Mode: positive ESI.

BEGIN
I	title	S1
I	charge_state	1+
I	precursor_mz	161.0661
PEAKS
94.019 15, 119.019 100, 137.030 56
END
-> Probably not a sample metabolite as such: magnesium adduct ion, MgC5H13O4+. This scan alone may not settle the call. Retention 207 s.

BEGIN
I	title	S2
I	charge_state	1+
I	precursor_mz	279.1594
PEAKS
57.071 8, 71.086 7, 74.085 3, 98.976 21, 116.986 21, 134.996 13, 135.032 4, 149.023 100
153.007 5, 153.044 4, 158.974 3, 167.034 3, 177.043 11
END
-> [M+H]+ of C16H22O4; best candidate, uncertain: MEHP, CCCCC(CC)COC(=O)c1ccccc1C(=O)O. Retention 207 s.
Assigned peaks: 57.071 C4H9+; 71.086 C5H11+; 149.023 C8H5O3+
Structure candidates for C16H22O4 [M+H]+, most likely first: MEHP, CCCCC(CC)COC(=O)c1ccccc1C(=O)O 0.55; Dibutyl phthalate, CCCCOC(=O)c1ccccc1C(=O)OCCCC 0.08; Octyl hydrogen phthalate, CCCCCCCCOC(=O)c1ccccc1C(=O)O 0.06; Diisobutyl phthalate, CC(C)COC(=O)c1ccccc1C(=O)OCC(C)C 0.04; something else 0.27

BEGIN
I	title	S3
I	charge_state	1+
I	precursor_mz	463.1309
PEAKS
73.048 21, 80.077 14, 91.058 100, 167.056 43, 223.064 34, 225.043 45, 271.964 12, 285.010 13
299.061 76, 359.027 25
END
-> Tentative composition C23H22F3N2O3S+. Likely class: Organooxygen compounds. Retention 207 s.
Assigned peaks: 91.058 C4H11S+; 299.061 C16H13NO3S+•

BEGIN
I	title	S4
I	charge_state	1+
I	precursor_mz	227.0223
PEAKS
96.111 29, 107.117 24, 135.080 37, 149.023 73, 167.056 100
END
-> Likely siloxane background ion. This scan alone may not settle the call. The spectrum may be mixed. Retention 206 s.

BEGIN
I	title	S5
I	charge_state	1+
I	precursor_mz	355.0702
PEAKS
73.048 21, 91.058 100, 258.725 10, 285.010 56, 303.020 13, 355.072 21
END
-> Likely siloxane background ion. Retention 204 s.

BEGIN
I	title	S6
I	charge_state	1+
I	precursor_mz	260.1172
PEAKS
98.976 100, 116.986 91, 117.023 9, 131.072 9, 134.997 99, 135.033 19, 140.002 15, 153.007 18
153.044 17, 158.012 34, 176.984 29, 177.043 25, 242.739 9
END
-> Probably not a sample metabolite as such: calcium adduct ion, CaC10H22NO4+. Retention 204 s.

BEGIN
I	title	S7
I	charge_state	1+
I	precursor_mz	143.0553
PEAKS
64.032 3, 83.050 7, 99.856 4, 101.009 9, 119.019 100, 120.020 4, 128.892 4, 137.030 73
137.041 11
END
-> Probably not a sample metabolite as such: magnesium adduct ion, MgC5H11O3+. Retention 204 s.

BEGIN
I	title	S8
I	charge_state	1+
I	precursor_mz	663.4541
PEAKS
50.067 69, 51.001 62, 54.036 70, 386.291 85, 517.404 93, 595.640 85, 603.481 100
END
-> Tentative composition C42H64O4P+. This scan alone may not settle the call. Much of the strong signal is not assigned to this ion. Retention 205 s.

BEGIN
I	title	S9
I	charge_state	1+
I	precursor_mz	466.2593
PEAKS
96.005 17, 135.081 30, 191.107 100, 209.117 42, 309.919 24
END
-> Tentative composition C28H36NO5+. Retention 206 s.
Assigned peaks: 135.081 C9H11O+; 191.107 C12H15O2+

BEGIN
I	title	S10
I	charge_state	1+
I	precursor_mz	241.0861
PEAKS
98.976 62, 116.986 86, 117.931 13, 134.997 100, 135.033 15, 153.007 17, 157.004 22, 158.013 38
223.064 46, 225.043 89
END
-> Probably not a sample metabolite as such: calcium adduct ion, CaC9H17N2O3+. The spectrum may be mixed. Retention 201 s.

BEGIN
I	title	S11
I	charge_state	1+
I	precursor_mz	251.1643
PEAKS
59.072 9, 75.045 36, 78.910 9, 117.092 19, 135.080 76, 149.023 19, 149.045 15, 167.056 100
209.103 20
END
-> Tentative composition C15H23O3+. Much of the strong signal is not assigned to this ion. Retention 207 s.

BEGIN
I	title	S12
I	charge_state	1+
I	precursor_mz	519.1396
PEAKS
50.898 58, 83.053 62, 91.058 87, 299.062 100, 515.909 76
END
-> Likely siloxane background ion. This scan alone may not settle the call. Retention 205 s.

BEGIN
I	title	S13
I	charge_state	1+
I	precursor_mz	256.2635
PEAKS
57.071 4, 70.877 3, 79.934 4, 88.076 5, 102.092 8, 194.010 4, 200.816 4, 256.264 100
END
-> C16H34NO+; most likely C16H33NO as [M+H]+. No structure assigned. Retention 210 s.
Assigned peaks: 57.071 C4H9+; 88.076 C4H10NO+; 102.092 C5H12NO+; 256.264 C16H34NO+ precursor
Structure candidates for C16H33NO [M+H]+, most likely first: Palmitamide, CCCCCCCCCCCCCCCC(N)=O 0.38; N-(12-methyltridecyl)acetamide, CC(=O)NCCCCCCCCCCCC(C)C 0.06; N-(9-methyldecyl)pentanamide, CCCCC(=O)NCCCCCCCCC(C)C 0.05; something else 0.51

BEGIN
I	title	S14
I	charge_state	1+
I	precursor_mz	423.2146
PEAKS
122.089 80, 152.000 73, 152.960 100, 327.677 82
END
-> Ion formula C24H32NaO5+; adduct and structure open. Another ion of the same compound would help confirm this. Much of the strong signal is not assigned to this ion. Retention 204 s.

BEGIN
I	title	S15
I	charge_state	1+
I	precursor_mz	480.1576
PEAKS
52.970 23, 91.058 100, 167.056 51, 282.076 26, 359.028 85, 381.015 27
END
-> Likely siloxane background ion. Retention 209 s.

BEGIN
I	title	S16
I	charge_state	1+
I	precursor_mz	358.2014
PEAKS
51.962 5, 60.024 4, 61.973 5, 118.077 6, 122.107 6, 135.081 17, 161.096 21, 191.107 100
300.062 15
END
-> [M+NH4]+ of C21H24O4, probably Bisphenol A diglycidyl ether, CC(C)(c1ccc(OCC2CO2)cc1)c1ccc(OCC2CO2)cc1. Likely class: Benzene and substituted derivatives. Retention 210 s.
Assigned peaks: 135.081 C9H11O+; 161.096 C11H13O+; 191.107 C12H15O2+ (*C(C)(C)c1ccc(OCC2CO2)cc1)
Structure candidates for C21H24O4 [M+NH4]+, most likely first: Bisphenol A diglycidyl ether, CC(C)(c1ccc(OCC2CO2)cc1)c1ccc(OCC2CO2)cc1 0.87; something else 0.13

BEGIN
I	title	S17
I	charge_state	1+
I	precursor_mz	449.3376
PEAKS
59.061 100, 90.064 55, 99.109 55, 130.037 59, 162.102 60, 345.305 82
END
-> Tentative composition C26H45N2O4+. This scan alone may not settle the call. The spectrum may be mixed. Retention 208 s.

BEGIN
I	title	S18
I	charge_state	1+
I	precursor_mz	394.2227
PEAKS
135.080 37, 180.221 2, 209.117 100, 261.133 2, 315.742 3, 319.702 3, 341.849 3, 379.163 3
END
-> [M+NH4]+ of C21H28O6, probably Bisphenol A bis(2,3-dihydroxypropyl) ether, CC(C)(c1ccc(OCC(O)CO)cc1)c1ccc(OCC(O)CO)cc1. Likely class: Benzene and substituted derivatives. Retention 202 s.
Assigned peaks: 135.080 C9H11O+; 209.117 C12H17O3+ (*C(C)(C)c1ccc(OCC(O)CO)cc1)
Structure candidates for C21H28O6 [M+NH4]+, most likely first: Bisphenol A bis(2,3-dihydroxypropyl) ether, CC(C)(c1ccc(OCC(O)CO)cc1)c1ccc(OCC(O)CO)cc1 0.84; something else 0.16

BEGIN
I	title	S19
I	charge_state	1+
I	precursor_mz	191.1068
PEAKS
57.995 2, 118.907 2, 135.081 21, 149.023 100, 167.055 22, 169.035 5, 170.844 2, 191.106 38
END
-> Ion formula C12H15O2+; adduct and structure open. Another ion of the same compound would help confirm this. Much of the strong signal is not assigned to this ion. Retention 205 s.

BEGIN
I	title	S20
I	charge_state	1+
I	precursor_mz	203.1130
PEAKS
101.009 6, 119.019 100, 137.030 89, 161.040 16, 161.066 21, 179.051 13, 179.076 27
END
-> Probably not a sample metabolite as such: magnesium adduct ion, MgC8H19O4+. Retention 203 s.

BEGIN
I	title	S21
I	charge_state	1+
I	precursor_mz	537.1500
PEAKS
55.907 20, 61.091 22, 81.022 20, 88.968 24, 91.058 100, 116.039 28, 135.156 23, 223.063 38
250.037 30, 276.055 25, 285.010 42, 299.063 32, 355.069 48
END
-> Likely siloxane background ion. This scan alone may not settle the call. Retention 206 s.

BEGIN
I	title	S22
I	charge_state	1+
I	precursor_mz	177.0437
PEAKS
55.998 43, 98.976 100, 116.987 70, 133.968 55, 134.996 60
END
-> Probably not a sample metabolite as such: calcium adduct ion, CaC5H13O4+. This scan alone may not settle the call. Retention 205 s.

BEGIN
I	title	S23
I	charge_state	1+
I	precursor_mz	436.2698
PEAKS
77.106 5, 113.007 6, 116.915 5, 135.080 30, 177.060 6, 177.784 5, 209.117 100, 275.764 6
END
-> Tentative composition C24H38NO6+. Retention 203 s.
Assigned peaks: 135.080 C9H11O+; 209.117 C12H17O3+

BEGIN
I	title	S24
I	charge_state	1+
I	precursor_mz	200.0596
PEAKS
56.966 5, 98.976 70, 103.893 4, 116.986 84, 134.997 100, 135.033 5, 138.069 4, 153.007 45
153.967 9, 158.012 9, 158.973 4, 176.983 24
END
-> Probably not a sample metabolite as such: calcium adduct ion, CaC8H13N2Na+. Retention 205 s.

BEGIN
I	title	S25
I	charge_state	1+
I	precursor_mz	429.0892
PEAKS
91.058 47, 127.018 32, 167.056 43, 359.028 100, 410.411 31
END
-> Likely siloxane background ion. This scan alone may not settle the call. Retention 206 s.

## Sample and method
Organism: Homo sapiens
Acquired on: Thermo Scientific Q Exactive Orbitrap
Clinical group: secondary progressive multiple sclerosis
Method: lipidomics positive mode
Treatment: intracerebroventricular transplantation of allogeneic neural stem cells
Time: run-in start (before transplantation)
Material: cerebrospinal fluid
Run details: time group: START
Project: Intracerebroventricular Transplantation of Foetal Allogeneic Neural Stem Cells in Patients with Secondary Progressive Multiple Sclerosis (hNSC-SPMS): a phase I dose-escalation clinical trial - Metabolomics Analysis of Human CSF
